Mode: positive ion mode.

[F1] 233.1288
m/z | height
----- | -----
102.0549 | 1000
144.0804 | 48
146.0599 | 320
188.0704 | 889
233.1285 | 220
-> Likely 2-(dimethylamino)-3-(1H-indol-3-yl)propanoic acid, CN(C)C(Cc1c[nH]c2ccccc12)C(=O)O (C13H16N2O2, [M+H]+). Likely class: Indoles and derivatives. (p = 0.78). Observed at 81 s.
Chance of each structure for C13H16N2O2 [M+H]+: 2-(dimethylamino)-3-(1H-indol-3-yl)propanoic acid, CN(C)C(Cc1c[nH]c2ccccc12)C(=O)O (0.78); other (0.22)
Peaks: 102.0549 = C4H8NO2+; 144.0804 = C10H10N+; 146.0599 = C9H8NO+; 188.0704 = C11H10NO2+; 233.1285 = C13H17N2O2+ (precursor)

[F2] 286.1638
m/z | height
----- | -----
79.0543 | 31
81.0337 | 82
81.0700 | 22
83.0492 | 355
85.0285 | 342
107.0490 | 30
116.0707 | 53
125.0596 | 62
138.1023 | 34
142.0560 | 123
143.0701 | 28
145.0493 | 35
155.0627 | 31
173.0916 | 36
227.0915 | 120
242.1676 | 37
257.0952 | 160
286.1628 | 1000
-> By mass alone: 143.0701 C7H11O3+, 138.1023 C7H12N3+, 125.0596 C7H9O2+, 116.0707 C5H10NO2+, 107.0490 C7H7O+, 85.0285 C4H5O2+, 83.0492 C5H7O+, 81.0700 C6H9+, 81.0337 C5H5O+, 79.0543 C6H7+. Formula: undetermined. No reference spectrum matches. Observed at 74 s.

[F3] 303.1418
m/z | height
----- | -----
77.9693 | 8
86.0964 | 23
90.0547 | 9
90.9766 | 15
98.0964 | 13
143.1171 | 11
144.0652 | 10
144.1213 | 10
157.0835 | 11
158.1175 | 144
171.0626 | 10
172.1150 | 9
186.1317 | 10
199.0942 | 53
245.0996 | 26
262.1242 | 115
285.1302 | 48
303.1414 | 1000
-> Precursor loses H2O to 285.1302. By mass alone: 158.1175 C8H16NO2+, 144.0652 C6H10NO3+, 98.0964 C6H12N+, 90.0547 C3H8NO2+, 86.0964 C5H12N+. Often a marker: 86.0964 (leucine or isoleucine immonium); isomers are possible. Formula: undetermined. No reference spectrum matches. Observed at 130 s.

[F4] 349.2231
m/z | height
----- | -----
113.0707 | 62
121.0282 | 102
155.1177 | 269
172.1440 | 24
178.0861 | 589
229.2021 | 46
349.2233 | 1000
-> Likely formula C18H28N4O3 ([M+H]+, ion C18H29N4O3+). Likely class: Benzene and substituted derivatives. (p = 0.71). Observed at 127 s.
Peaks: 113.0707 = C5H9N2O+; 121.0282 = C7H5O2+; 155.1177 = C8H15N2O+; 172.1440 = C8H18N3O+; 178.0861 = C10H12NO2+; 229.2021 = C11H25N4O+; 349.2233 = C18H29N4O3+ (precursor)

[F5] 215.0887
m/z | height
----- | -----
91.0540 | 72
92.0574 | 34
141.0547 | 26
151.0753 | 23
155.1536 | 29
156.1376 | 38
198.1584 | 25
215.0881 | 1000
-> [M+H]+ of C14H14S; best candidate, uncertain: Dibenzyl sulfide, c1ccc(CSCc2ccccc2)cc1. Observed at 60 s.

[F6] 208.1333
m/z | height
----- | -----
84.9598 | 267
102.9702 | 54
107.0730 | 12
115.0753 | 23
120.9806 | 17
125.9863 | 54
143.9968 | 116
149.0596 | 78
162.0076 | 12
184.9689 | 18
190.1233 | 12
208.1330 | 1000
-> Ion formula probably C12H18NO2+. Observed at 109 s.

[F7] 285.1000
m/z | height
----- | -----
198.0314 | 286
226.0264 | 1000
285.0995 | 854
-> Ion formula probably C14H18KN2O2+. Another ion of the same compound would help confirm this. (p = 0.86). Observed at 83 s.
Peaks: 198.0314 = C10H9KNO+; 226.0264 = C11H9KNO2+; 285.0995 = C14H18KN2O2+ (precursor)

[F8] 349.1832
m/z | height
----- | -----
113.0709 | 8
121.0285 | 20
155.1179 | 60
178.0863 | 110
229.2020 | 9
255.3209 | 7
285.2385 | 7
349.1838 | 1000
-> The ion is C14H30NaO8+. Another ion of the same compound would help confirm this. Observed at 129 s.

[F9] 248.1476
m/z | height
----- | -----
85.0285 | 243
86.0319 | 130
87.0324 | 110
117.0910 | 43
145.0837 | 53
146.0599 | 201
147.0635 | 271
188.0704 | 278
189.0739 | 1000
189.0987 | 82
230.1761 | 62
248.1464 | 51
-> The ion is C14H19N2O2+. The selected precursor is its M+1 isotope peak. Observed at 101 s.

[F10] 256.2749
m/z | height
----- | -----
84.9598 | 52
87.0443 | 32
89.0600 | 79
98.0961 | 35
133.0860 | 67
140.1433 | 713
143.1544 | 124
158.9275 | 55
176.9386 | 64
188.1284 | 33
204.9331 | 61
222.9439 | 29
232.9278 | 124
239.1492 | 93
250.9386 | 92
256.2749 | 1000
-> By mass alone: 143.1544 C8H19N2+, 140.1433 C9H18N+. Formula: undetermined. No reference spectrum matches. Observed at 121 s.

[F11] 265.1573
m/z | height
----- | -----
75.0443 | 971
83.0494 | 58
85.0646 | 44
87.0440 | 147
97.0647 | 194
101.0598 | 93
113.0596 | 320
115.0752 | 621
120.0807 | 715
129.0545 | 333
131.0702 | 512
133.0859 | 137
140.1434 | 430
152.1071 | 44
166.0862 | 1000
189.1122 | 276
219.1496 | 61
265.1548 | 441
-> By mass alone: 140.1434 C9H18N+, 133.0859 C6H13O3+, 131.0702 C6H11O3+, 115.0752 C6H11O2+, 101.0598 C5H9O2+, 97.0647 C6H9O+, 87.0440 C4H7O2+, 83.0494 C5H7O+, 75.0443 C3H7O2+. Formula: undetermined. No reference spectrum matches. Observed at 124 s.

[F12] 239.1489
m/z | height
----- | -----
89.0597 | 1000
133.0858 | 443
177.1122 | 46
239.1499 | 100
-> Likely pentaethylene glycol, OCCOCCOCCOCCOCCO (C10H22O6, [M+H]+). Likely class: Organooxygen compounds. (p = 0.90). Observed at 58 s.
Chance of each structure for C10H22O6 [M+H]+: pentaethylene glycol, OCCOCCOCCOCCOCCO (0.90); other (0.10)
Peaks: 89.0597 = C4H9O2+; 133.0858 = C6H13O3+; 177.1122 = C8H17O4+; 239.1499 = C10H23O6+ (precursor)

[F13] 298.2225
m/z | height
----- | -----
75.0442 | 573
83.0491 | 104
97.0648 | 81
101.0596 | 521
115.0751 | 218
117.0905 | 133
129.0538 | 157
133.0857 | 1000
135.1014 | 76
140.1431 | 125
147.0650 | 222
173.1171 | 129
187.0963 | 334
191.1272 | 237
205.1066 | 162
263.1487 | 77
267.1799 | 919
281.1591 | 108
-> Precursor loses CH5N to 267.1799. By mass alone: 135.1014 C6H15O3+, 97.0648 C6H9O+, 83.0491 C5H7O+, 75.0442 C3H7O2+. Formula: undetermined. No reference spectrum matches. Observed at 134 s.

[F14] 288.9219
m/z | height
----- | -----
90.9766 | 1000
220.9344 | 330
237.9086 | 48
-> Reads as inorganic or metal-containing ion. (p = 0.80). Observed at 73 s.

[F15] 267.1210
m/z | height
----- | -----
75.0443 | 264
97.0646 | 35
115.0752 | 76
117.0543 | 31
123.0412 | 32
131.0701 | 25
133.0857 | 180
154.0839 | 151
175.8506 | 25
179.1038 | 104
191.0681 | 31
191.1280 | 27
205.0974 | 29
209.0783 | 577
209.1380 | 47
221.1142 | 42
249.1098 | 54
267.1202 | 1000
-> By mass alone: 133.0857 C6H13O3+, 117.0543 C5H9O3+, 115.0752 C6H11O2+, 97.0646 C6H9O+, 75.0443 C3H7O2+. Often a marker: 133.0857 (polyethylene glycol unit); isomers are possible. Candidate ion formulas, none certain: C12H20NaO5+ 0.20. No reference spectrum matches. Observed at 126 s.

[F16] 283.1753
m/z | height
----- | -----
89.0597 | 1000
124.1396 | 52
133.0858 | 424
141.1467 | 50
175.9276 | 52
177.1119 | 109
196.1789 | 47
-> Likely Hexaethylene glycol, OCCOCCOCCOCCOCCOCCO (C12H26O7, [M+H]+). Likely class: Organooxygen compounds. (p = 0.82). Observed at 105 s.
Chance of each structure for C12H26O7 [M+H]+: Hexaethylene glycol, OCCOCCOCCOCCOCCOCCO (0.82); other (0.18)
Peaks: 89.0597 = C4H9O2+; 133.0858 = C6H13O3+; 177.1119 = C8H17O4+

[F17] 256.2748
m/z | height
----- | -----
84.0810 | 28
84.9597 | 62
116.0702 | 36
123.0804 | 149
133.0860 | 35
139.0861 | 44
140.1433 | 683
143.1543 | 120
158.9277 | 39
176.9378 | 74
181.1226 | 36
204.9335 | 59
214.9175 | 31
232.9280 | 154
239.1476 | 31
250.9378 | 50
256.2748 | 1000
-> By mass alone: 143.1543 C8H19N2+, 140.1433 C9H18N+. Formula: undetermined. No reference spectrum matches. Observed at 84 s.

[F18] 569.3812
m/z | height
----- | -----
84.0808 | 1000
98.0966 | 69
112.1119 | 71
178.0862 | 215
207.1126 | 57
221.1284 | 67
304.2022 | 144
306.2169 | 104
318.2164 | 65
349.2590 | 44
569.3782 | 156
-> By mass alone: 112.1119 C7H14N+, 98.0966 C6H12N+, 84.0808 C5H10N+. Often a marker: 84.0808 (lysine or pipecolate immonium); isomers are possible. Formula: undetermined. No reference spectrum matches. Observed at 133 s.

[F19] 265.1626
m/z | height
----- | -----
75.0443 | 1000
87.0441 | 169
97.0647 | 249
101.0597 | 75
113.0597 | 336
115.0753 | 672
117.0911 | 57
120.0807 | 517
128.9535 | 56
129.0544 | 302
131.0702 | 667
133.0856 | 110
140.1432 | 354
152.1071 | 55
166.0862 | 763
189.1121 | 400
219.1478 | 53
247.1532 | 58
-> By mass alone: 152.1071 C9H14NO+, 140.1432 C9H18N+, 133.0856 C6H13O3+, 131.0702 C6H11O3+, 115.0753 C6H11O2+, 101.0597 C5H9O2+, 97.0647 C6H9O+. Formula: undetermined. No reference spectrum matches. Observed at 124 s.

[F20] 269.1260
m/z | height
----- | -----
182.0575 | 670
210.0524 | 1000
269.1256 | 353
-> Likely Hypaphorine, C[N+](C)(C)C(Cc1c[nH]c2ccccc12)C(=O)O (C14H18N2O2, [M+Na]+). (p = 0.81). Observed at 97 s.
Chance of each structure: Hypaphorine, C[N+](C)(C)C(Cc1c[nH]c2ccccc12)C(=O)O as [M+Na]+ (0.81); 3-(1H-indol-3-yl)-2-(propylamino)propanoic acid, CCCNC(Cc1c[nH]c2ccccc12)C(=O)O as [M+Na]+ (0.07); other (0.12)
Peaks: 182.0575 = C10H9NNaO+; 210.0524 = C11H9NNaO2+; 269.1256 = C14H18N2NaO2+ (precursor)

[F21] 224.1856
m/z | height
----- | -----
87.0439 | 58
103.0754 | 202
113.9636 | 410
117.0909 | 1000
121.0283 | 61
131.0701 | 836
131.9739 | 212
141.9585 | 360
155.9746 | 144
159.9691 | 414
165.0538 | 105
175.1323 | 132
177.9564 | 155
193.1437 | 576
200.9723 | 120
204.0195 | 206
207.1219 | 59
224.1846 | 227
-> Likely formula C10H22O4 ([M+NH4]+, ion C10H26NO4+). Much of the strong signal is not assigned to this ion. Observed at 127 s.

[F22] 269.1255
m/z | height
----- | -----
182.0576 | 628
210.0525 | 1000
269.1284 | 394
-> Ion formula probably C14H18N2NaO2+. Another ion of the same compound would help confirm this. (p = 0.72). Observed at 76 s.
Peaks: 182.0576 = C10H9NNaO+; 210.0525 = C11H9NNaO2+; 269.1284 = C14H18N2NaO2+ (precursor)

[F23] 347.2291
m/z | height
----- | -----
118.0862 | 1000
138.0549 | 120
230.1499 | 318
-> Ion formula probably C15H31N4O5+. Another ion of the same compound would help confirm this. (p = 0.66). Observed at 67 s.
Peaks: 118.0862 = C5H12NO2+; 138.0549 = C7H8NO2+; 230.1499 = C10H20N3O3+

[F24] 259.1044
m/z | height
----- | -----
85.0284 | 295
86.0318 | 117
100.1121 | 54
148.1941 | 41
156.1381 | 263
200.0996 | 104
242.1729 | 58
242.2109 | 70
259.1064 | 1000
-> By mass alone: 100.1121 C6H14N+, 85.0284 C4H5O2+. Formula: undetermined. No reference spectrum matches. Observed at 133 s.

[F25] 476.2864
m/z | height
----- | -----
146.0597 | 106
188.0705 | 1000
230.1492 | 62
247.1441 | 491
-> Formula: undetermined. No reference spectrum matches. Observed at 77 s.

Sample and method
Sample origin: Tunicata
Mass spectrometer: 6545 Q-TOF LC/MS
Preparation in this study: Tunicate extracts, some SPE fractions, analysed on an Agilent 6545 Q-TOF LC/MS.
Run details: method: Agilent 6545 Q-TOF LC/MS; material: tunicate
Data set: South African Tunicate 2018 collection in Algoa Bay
